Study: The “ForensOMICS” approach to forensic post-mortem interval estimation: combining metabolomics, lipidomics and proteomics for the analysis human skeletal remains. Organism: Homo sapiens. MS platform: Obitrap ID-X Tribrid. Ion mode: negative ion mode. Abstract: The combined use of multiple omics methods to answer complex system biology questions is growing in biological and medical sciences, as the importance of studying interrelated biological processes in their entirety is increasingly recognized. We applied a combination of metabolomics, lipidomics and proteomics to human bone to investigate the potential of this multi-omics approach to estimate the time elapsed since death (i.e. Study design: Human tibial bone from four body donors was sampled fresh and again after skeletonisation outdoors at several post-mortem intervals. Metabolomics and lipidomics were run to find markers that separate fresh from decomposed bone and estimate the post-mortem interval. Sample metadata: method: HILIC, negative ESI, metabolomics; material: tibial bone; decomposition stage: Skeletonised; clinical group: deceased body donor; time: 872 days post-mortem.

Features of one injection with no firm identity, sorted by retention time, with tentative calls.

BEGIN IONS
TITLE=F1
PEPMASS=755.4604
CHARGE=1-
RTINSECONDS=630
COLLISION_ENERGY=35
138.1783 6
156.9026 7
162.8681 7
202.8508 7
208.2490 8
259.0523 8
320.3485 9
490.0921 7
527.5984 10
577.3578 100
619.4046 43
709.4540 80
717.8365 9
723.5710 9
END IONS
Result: Candidate ion formulas, none certain: C40H67O13- (50% of fragment height); C46H63N2O7- (50% of fragment height); C53H59N2O2- (50% of fragment height). Under C40H67O13-: fragments: 709.4540 C39H65O11-, 619.4046 C32H59O11-, 577.3578 C29H53O11-. Precursor loses CH2O2 to 709.4540. The spectrum may be mixed.

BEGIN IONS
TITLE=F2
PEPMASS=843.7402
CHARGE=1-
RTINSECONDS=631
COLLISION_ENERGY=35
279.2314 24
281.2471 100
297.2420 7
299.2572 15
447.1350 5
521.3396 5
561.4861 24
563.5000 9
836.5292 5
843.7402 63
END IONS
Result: Tentative composition C54H99O6-. Confidence 0.76.
Peaks:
  843.7402 C54H99O6- precursor
  563.5000 C36H67O4-
  561.4861 C36H65O4-
  299.2572 C18H35O3-
  297.2420 C18H33O3-
  281.2471 C18H33O2-
  279.2314 C18H31O2-

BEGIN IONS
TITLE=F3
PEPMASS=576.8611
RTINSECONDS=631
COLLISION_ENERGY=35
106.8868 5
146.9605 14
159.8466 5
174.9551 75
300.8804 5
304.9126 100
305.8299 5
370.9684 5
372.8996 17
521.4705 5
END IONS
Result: Reads as inorganic or metal-containing ion. Confidence 0.80.

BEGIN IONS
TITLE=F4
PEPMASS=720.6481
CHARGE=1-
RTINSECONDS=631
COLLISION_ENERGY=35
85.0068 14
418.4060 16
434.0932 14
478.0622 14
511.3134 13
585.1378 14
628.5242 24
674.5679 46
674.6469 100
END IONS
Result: Likely the lipid Cer 44:2;O2 (C44H85NO3, [M+HCOO]-). Much of the strong signal is not assigned to this ion.

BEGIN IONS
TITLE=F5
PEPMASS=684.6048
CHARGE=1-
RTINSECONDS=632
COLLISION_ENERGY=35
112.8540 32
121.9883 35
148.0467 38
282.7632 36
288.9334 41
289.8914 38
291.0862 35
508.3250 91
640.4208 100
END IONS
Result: Tentative composition C42H83ClNO3-. This ion alone may not settle the call. Much of the strong signal is not assigned to this ion.

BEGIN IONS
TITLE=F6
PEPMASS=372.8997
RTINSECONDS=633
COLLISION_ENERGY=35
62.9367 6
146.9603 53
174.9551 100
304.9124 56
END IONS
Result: Reads as inorganic or metal-containing ion. Confidence 0.80.

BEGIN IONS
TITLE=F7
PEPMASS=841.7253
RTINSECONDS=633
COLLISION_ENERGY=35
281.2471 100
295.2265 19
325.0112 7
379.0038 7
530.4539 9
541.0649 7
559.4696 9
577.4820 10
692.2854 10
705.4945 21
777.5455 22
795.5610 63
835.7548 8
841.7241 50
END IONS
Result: A weak lead: Cer 49:1;O5, C49H97NO6, [M+HCOO]-. What was isolated is the M+1 isotope of that ion. Confidence 0.53.

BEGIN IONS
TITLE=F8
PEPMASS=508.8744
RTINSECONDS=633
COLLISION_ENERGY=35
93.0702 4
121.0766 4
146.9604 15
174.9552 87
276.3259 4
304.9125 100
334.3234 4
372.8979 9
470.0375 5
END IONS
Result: Reads as inorganic or metal-containing ion. Confidence 0.80.

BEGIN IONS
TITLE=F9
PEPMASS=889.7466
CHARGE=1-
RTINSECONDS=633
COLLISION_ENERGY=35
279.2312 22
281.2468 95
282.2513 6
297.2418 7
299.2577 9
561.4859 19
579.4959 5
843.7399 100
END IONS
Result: Tentative composition C55H101O8-. Confidence 0.63.
Peaks:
  843.7399 C54H99O6-
  579.4959 C36H67O5-
  561.4859 C36H65O4-
  299.2577 C18H35O3-
  297.2418 C18H33O3-
  281.2468 C18H33O2-
  279.2312 C18H31O2-

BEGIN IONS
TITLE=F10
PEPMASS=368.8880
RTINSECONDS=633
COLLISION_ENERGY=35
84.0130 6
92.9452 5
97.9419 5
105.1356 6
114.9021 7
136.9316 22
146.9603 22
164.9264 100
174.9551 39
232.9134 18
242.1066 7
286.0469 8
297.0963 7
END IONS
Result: Reads as inorganic or metal-containing ion. Confidence 0.80. The spectrum may be mixed.

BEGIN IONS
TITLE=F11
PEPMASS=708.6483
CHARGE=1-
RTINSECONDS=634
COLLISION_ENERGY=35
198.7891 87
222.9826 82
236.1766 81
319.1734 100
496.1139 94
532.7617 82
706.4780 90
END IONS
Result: Composition C44H86NO5-; not identified further. A better scan would help confirm this. Much of the strong signal is not assigned to this ion.

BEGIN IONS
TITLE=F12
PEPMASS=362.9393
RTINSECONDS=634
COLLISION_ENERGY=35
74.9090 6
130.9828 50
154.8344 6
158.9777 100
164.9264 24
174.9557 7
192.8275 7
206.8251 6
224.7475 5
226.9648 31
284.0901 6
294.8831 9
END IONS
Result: Reads as inorganic or metal-containing ion. Confidence 0.80.

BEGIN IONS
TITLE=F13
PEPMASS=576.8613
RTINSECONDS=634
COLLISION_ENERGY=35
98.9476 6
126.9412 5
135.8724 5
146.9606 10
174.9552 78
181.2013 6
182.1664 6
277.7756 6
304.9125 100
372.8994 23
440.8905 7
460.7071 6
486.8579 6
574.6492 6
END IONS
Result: Reads as inorganic or metal-containing ion. Confidence 0.80.

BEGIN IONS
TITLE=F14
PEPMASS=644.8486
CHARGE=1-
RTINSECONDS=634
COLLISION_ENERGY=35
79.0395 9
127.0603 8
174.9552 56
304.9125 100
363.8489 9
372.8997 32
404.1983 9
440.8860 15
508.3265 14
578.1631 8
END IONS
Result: Reads as inorganic or metal-containing ion. Confidence 0.80.

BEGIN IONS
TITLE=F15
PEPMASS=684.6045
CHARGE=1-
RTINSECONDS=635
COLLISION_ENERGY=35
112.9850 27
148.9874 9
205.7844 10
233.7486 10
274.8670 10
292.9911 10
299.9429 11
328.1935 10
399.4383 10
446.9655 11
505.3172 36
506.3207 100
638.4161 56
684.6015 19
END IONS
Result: Tentative composition C42H83ClNO3-. This ion alone may not settle the call. Much of the strong signal is not assigned to this ion.
